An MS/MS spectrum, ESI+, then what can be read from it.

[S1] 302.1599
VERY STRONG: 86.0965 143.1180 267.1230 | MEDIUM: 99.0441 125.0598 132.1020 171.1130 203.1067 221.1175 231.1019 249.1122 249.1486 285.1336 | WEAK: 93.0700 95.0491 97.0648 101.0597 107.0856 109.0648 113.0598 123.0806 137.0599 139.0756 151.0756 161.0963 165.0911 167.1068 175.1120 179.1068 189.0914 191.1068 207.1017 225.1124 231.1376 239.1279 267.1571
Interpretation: Best ion formula, uncertain: C14H24NO6+. RT = 4.2 min.
Peaks: 86.0965 C5H12N+ | 99.0441 C5H7O2+ | 109.0648 C7H9O+ (C7H15NO5 lost) | 125.0598 C7H9O2+ (C7H15NO4 lost) | 132.1020 C6H14NO2+ (C8H10O4 lost) | 179.1068 C11H15O2+ (C3H9NO4 lost) | 203.1067 C13H15O2+ (CH9NO4 lost) | 207.1017 C12H15O3+ (C2H9NO3 lost) | 221.1175 C13H17O3+ (CH7NO3 lost) | 231.1019 C14H15O3+ (H9NO3 lost) | 239.1279 C13H19O4+ (CH5NO2 lost) | 249.1122 C14H17O4+ (2 H2O + NH3 lost) | 267.1230 C14H19O5+ (H2O + NH3 lost) | 285.1336 C14H21O6+ (NH3 lost)

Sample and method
Source given for the study: environmental samples
Instrument: Q Exactive
Study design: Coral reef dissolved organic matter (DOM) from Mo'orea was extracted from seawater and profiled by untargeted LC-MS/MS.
Material: seawater DOM (PPL extract)
Setting: coral reef, Mo'orea
Method: Q Exactive LC-MS/MS, PPL extract
Project: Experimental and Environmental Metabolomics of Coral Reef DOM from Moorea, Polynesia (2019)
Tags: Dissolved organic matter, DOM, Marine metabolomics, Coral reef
